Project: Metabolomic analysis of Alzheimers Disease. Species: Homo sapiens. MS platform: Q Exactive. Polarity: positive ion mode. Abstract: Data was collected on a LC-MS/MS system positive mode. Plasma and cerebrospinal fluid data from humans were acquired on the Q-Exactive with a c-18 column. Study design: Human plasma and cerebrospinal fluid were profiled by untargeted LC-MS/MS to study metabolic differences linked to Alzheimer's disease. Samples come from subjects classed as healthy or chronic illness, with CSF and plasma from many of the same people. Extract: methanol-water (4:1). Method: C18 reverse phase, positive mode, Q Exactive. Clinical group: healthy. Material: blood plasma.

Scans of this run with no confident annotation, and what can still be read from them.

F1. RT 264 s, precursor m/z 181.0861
[57.034,3] C3H5O+ (loss of C7H8O2)
[65.039,2] C5H5+ (loss of C5H8O3)
[67.055,2] C5H7+ (loss of C5H6O3)
[69.034,1]
[71.050,14] C4H7O+ (loss of C6H6O2)
[79.055,4] C6H7+ (loss of C4H6O3)
[83.050,1]
[91.055,2] C7H7+ (loss of C3H6O3)
[93.034,3] C6H5O+ (loss of C4H8O2)
[93.070,4] C7H9+ (loss of C3H4O3)
[95.086,4] C7H11+ (loss of C3H2O3)
[105.070,1]
[107.050,2] C7H7O+ (loss of C3H6O2)
[107.086,3] C8H11+ (loss of C2H2O3)
[109.065,1] C7H9O+ (loss of C3H4O2)
[111.081,1]
[113.024,3] C5H5O3+ (loss of C5H8)
[116.972,1]
[117.070,1]
[121.029,7] C7H5O2+ (loss of C3H8O)
[121.065,2] C8H9O+ (loss of C2H4O2)
[123.081,1]
[127.039,1] C6H7O3+ (loss of C4H6)
[135.044,6] C8H7O2+ (loss of C2H6O)
[135.081,6] C9H11O+ (loss of CH2O2)
[139.039,27] C7H7O3+ (loss of C3H6)
[152.047,3] C8H8O3+•
[153.055,22] C8H9O3+ (loss of C2H4)
[163.075,32] C10H11O2+ (loss of H2O)
[181.086,100] precursor
ID: Ion C10H13O3+, likely [M+H]+ of C10H12O3; structure open.
Possible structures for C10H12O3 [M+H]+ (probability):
  1-(2,4-Dihydroxyphenyl)-1-butanone, CCCC(=O)c1ccc(O)cc1O (0.07)
  4-hydroxy-6-[(E)-pent-1-enyl]pyran-2-one, CCCC=Cc1cc(O)cc(=O)o1 (0.05)
  other (0.88)

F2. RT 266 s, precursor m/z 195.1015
[55.019,10] C3H3O+ (loss of C8H12O2)
[71.050,3]
[81.071,4] C6H9+ (loss of C5H6O3)
[95.086,4]
[151.112,5] C10H15O+ (loss of CO2)
[177.091,100] C11H13O2+ (loss of H2O)
[195.102,98] precursor
ID: Ion C11H15O3+, likely [M+H]+ of C11H14O3; structure open.
Possible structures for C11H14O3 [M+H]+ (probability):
  CCCc1cc(C)c(C=CC(=O)O)o1 (in silico) (0.09)
  Auxofuran, CCCc1coc2c1C(O)CCC2=O (0.07)
  other (0.84)

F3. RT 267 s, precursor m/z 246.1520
[55.019,7] C3H3O+ (loss of C9H21NOS)
[55.055,12] C4H7+ (loss of C8H17NO2S)
[57.071,8] C4H9+ (piece *CCCC)
[58.996,19] C2H3S+ (loss of C10H21NO2)
[67.055,29] C5H7+ (loss of C7H17NO2S)
[69.071,34] C5H9+ (loss of C7H15NO2S)
[73.011,3]
[76.022,21] C2H6NS+ (loss of C10H18O2)
[81.071,57] C6H9+ (loss of C6H15NO2S)
[83.086,22] C6H11+ (loss of C6H13NO2S)
[86.991,20] C3H3OS+ (loss of C9H21NO)
[87.027,47] C4H7S+ (loss of C8H17NO2)
[88.022,4] C3H6NS+ (loss of C9H18O2)
[88.040,6] C3H6NO2+ (loss of C9H18S)
[95.086,4]
[97.102,4] C7H13+ (loss of C5H11NO2S)
[101.042,19] C5H9S+ (loss of C7H15NO2)
[105.001,12] C3H5O2S+ (loss of C9H19N)
[115.058,3]
[116.053,12] C5H10NS+ (loss of C7H14O2)
[123.117,12] C9H15+ (loss of C3H9NO2S)
[142.159,100] C9H20N+ (loss of C3H4O2S)
[157.105,9] C9H17S+ (loss of C3H7NO2)
[183.120,6] C11H19S+ (loss of CH5NO2)
[200.147,53] C11H22NS+ (loss of CH2O2)
[229.126,97] C12H21O2S+ (loss of NH3)
[246.152,86] precursor
ID: Likely 2-octyl-1,3-thiazolidine-4-carboxylic acid, CCCCCCCCC1NC(C(=O)O)CS1 (C12H23NO2S, [M+H]+). Class: Carboxylic acids and derivatives.
Possible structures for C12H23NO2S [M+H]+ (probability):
  2-octyl-1,3-thiazolidine-4-carboxylic acid, CCCCCCCCC1NC(C(=O)O)CS1 (0.70)
  other (0.30)

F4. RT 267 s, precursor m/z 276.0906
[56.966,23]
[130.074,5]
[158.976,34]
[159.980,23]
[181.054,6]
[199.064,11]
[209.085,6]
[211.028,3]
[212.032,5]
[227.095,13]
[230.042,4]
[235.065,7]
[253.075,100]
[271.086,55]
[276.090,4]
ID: Reads as metal adduct ion.

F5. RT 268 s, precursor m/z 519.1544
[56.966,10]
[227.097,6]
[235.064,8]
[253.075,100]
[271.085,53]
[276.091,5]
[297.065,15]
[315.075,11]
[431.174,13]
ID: Tentative formulas, best first: C23H27N4O8S+ (84% of fragment height). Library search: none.

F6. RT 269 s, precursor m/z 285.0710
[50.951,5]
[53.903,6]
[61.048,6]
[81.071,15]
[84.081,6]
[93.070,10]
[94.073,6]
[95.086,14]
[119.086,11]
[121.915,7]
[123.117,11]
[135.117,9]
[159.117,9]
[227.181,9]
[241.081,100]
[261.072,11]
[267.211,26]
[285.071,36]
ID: Neutral losses: CO2 to 241.081. Small ions: 119.086 C9H11+, 93.070 C7H9+, 84.081 C5H10N+. Formula: undetermined. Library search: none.

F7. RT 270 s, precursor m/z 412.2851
[76.040,48] C2H6NO2+
[81.071,13] C6H9+
[85.065,9] C5H9O+
[93.070,8] C7H9+
[95.086,12] C7H11+
[105.070,9] C8H9+
[107.086,12] C8H11+
[119.086,13] C9H11+
[121.101,9] C9H13+
[131.086,9] C10H11+
[133.102,11] C10H13+
[135.117,10] C10H15+
[145.102,10] C11H13+
[147.117,9] C11H15+
[157.101,13] C12H13+
[158.082,27] C7H12NO3+
[159.117,23] C12H15+
[161.133,7] C12H17+
[171.117,10] C13H15+
[183.117,9] C14H15+
[185.133,13] C14H17+
[199.148,22] C15H19+
[209.133,37] C16H17+
[211.148,14] C16H19+
[213.164,26] C16H21+ (loss of C10H17NO3)
[223.148,7] C17H19+ (loss of C9H19NO3)
[225.164,15] C17H21+ (loss of C9H17NO3)
[227.144,27] C16H19O+ (loss of C10H19NO2)
[227.179,18]
[239.180,6] C18H23+ (loss of C8H15NO3)
[241.195,11] C18H25+ (loss of C8H13NO3)
[295.207,7] C21H27O+ (loss of C5H11NO2)
[295.242,10]
[319.242,67]
[337.253,100]
[412.285,88] precursor
ID: Ion C26H38NO3+, likely [M+H-2H2O]+ of C26H41NO5; structure open. Class: Steroids and steroid derivatives.

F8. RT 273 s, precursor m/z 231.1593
[55.055,5] C4H7+ (loss of C8H16O4)
[57.071,27] C4H9+ (loss of C8H14O4)
[66.926,6]
[67.055,5] C5H7+ (loss of C7H16O4)
[69.071,19] C5H9+ (loss of C7H14O4)
[81.071,7] C6H9+ (loss of C6H14O4)
[83.086,12] C6H11+ (loss of C6H12O4)
[93.071,12] C7H9+ (loss of C5H14O4)
[95.086,8] C7H11+ (loss of C5H12O4)
[97.065,11] C6H9O+ (loss of C6H14O3)
[97.102,6] C7H13+ (loss of C5H10O4)
[149.133,40] C11H17+ (loss of CH6O4)
[167.143,14] C11H19O+ (loss of CH2O2 + H2O)
[175.016,100]
[231.159,17] precursor
ID: Composition C12H23O4+; not identified further. Class: Fatty Acyls.

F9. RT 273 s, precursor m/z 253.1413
[64.983,4]
[67.055,7] C5H7+ (loss of C7H15NaO4)
[68.880,3]
[69.071,6] C5H9+ (loss of C7H13NaO4)
[79.055,6] C6H7+ (loss of C6H15NaO4)
[81.071,18] C6H9+ (loss of C6H13NaO4)
[91.055,5] C7H7+ (loss of C5H15NaO4)
[93.070,10] C7H9+ (loss of C5H13NaO4)
[95.050,5] C6H7O+ (loss of C6H15NaO3)
[95.086,12] C7H11+ (loss of C5H11NaO4)
[105.070,4] C8H9+ (loss of C4H13NaO4)
[107.086,11] C8H11+ (loss of C4H11NaO4)
[109.102,5] C8H13+ (loss of C4H9NaO4)
[113.097,3] C7H13O+ (loss of C5H9NaO3)
[119.086,5] C9H11+ (loss of C3H11NaO4)
[121.101,4] C9H13+ (loss of C3H9NaO4)
[123.117,4] C9H15+ (loss of C3H7NaO4)
[159.117,5] C12H15+ (loss of H7NaO4)
[171.126,9]
[177.128,5] C12H17O+ (loss of H5NaO3)
[202.107,5]
[211.124,8]
[235.170,10]
[253.141,100] precursor
ID: Best ion formula, uncertain: C12H22NaO4+.
Possible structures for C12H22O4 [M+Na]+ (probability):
  Dodecanedioic acid, O=C(O)CCCCCCCCCCC(=O)O (0.21)
  other (0.79)

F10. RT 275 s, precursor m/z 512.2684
[67.055,4] C5H7+
[76.040,100] C2H6NO2+
[81.071,11] C6H9+
[85.065,16] C5H9O+
[93.070,5] C7H9+
[95.086,8] C7H11+
[105.070,4] C8H9+
[107.086,5] C8H11+
[109.102,6] C8H13+
[119.086,7] C9H11+
[121.102,5] C9H13+
[131.086,5] C10H11+
[133.101,16] C10H13+
[135.117,10] C10H15+
[145.102,10] C11H13+
[147.117,9] C11H15+
[149.133,5] C11H17+
[157.102,9] C12H13+
[159.117,11] C12H15+
[161.133,10] C12H17+
[171.118,3]
[175.148,5] C13H19+
[185.133,5] C14H17+
[187.148,5] C14H19+
[189.163,4]
[197.133,4] C15H17+
[199.149,6] C15H19+
[201.164,6] C15H21+
[211.149,9] C16H19+
[213.164,4] C16H21+
[215.180,5] C16H23+
[227.181,3]
[311.273,6]
[321.259,26] C24H33+ (loss of C2H9NO7S)
[339.269,19] C24H35O+ (loss of C2H7NO6S)
[414.299,5]
ID: Ion C26H42NO7S+, likely [M+H]+ of C26H41NO7S; structure open. Class: Steroids and steroid derivatives.
Possible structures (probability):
  CC(CCC(=O)NCC(=O)O)C1CCC2C3CC=C4CC(OS(=O)(=O)O)CCC4(C)C3CCC12C as [M+H]+ (0.27)
  CC(CCC(=O)NCC(=O)O)C1CCC2C3C(O)CC4CC(OS(=O)(=O)O)CCC4(C)C3CCC12C as [M+H-H2O]+ (0.05)
  other (0.68)

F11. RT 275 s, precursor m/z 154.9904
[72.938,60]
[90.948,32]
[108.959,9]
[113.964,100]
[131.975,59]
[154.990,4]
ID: Reads as inorganic or metal-containing ion.

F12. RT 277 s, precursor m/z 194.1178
[58.066,19] C3H8N+ (loss of C8H8O2)
[107.050,5] C7H7O+ (loss of C4H9NO)
[111.969,4]
[129.979,3]
[135.044,63] C8H7O2+ (loss of C3H9N)
[194.118,100] precursor
ID: Tentatively (4-carboxyphenyl)methyl-trimethylazanium, C[N+](C)(C)Cc1ccc(C(=O)O)cc1 (C11H16NO2, [M]+).
Possible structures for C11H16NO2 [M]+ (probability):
  (4-carboxyphenyl)methyl-trimethylazanium, C[N+](C)(C)Cc1ccc(C(=O)O)cc1 (0.58)
  (3-carboxyphenyl)methyl-trimethylazanium, C[N+](C)(C)Cc1cccc(C(=O)O)c1 (0.06)
  other (0.36)

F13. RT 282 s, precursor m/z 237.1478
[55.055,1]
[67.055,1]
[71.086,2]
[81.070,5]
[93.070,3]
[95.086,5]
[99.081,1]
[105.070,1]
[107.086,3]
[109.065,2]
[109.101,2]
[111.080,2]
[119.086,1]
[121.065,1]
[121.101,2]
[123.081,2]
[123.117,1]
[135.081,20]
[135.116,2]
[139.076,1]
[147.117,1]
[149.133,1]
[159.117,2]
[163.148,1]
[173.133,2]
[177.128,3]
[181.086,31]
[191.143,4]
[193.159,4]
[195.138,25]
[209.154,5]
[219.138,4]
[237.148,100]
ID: Neutral losses: CO to 209.154, C2H2O to 195.138, CO2 to 193.159, C4H8 to 181.086. Small ions: 135.081 C9H11O+, 123.081 C8H11O+, 121.101 C9H13+, 109.101 C8H13+, 109.065 C7H9O+, 107.086 C8H11+, 95.086 C7H11+, 93.070 C7H9+, 81.070 C6H9+, 71.086 C5H11+. Formula: undetermined. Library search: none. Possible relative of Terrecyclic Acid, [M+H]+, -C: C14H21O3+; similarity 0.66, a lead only.

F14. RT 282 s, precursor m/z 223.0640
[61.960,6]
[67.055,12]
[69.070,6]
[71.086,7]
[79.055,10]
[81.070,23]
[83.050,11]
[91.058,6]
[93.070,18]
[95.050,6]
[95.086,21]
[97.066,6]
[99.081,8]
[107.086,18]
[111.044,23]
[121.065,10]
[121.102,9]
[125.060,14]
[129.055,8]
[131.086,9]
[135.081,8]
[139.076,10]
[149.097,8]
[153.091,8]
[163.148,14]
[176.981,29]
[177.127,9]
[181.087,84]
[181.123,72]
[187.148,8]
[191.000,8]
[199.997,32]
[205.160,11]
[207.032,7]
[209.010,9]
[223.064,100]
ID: Small ions: 135.081 C9H11O+, 131.086 C10H11+, 121.065 C8H9O+, 107.086 C8H11+, 99.081 C6H11O+, 95.086 C7H11+, 95.050 C6H7O+, 93.070 C7H9+, 83.050 C5H7O+, 81.070 C6H9+, 79.055 C6H7+, 71.086 C5H11+, 69.070 C5H9+, 67.055 C5H7+. Formula: undetermined. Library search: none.

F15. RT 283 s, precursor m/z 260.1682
[55.019,5] C3H3O+
[55.055,15] C4H7+
[57.071,6] C4H9+
[58.996,21] C2H3S+
[67.055,21] C5H7+ (loss of C8H19NO2S)
[69.071,29] C5H9+ (loss of C8H17NO2S)
[71.086,4]
[76.022,20] C2H6NS+ (loss of C11H20O2)
[81.071,52] C6H9+ (loss of C7H17NO2S)
[83.086,31] C6H11+ (loss of C7H15NO2S)
[86.991,19] C3H3OS+ (loss of C10H23NO)
[87.027,44] C4H7S+ (loss of C9H19NO2)
[88.022,5] C3H6NS+ (loss of C10H20O2)
[88.040,5] C3H6NO2+ (loss of C10H20S)
[95.086,47] C7H11+ (loss of C6H15NO2S)
[97.102,15] C7H13+ (loss of C6H13NO2S)
[99.027,4] C5H7S+ (loss of C8H19NO2)
[101.043,24] C5H9S+ (loss of C8H17NO2)
[105.001,13] C3H5O2S+ (loss of C10H21N)
[115.058,8] C6H11S+ (loss of C7H15NO2)
[116.053,14] C5H10NS+ (loss of C8H16O2)
[137.133,5] C10H17+ (loss of C3H9NO2S)
[156.175,100] C10H22N+ (loss of C3H4O2S)
[171.120,9] C10H19S+ (loss of C3H7NO2)
[197.136,5] C12H21S+ (loss of CH5NO2)
[214.163,47] C12H24NS+ (loss of CH2O2)
[243.142,83] C13H23O2S+ (loss of NH3)
[260.168,92] precursor
ID: Tentatively 2-nonyl-1,3-thiazolidine-4-carboxylic acid, CCCCCCCCCC1NC(C(=O)O)CS1 (C13H25NO2S, [M+H]+). Class: Carboxylic acids and derivatives.
Possible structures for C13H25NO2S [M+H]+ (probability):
  2-nonyl-1,3-thiazolidine-4-carboxylic acid, CCCCCCCCCC1NC(C(=O)O)CS1 (0.58)
  other (0.42)

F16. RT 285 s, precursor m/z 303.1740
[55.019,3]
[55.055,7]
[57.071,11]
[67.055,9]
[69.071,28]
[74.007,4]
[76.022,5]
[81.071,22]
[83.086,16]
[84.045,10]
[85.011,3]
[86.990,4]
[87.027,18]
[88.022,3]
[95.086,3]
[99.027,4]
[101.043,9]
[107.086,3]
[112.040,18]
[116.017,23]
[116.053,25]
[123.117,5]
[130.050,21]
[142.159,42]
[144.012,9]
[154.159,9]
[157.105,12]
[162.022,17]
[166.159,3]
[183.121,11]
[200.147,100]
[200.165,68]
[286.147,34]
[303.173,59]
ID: Neutral losses: NH3 to 286.147. Small ions: 154.159 C10H20N+, 142.159 C9H20N+, 130.050 C5H8NO3+, 123.117 C9H15+, 112.040 C5H6NO2+, 84.045 C4H6NO+, 83.086 C6H11+, 81.071 C6H9+. Formula: undetermined. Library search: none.
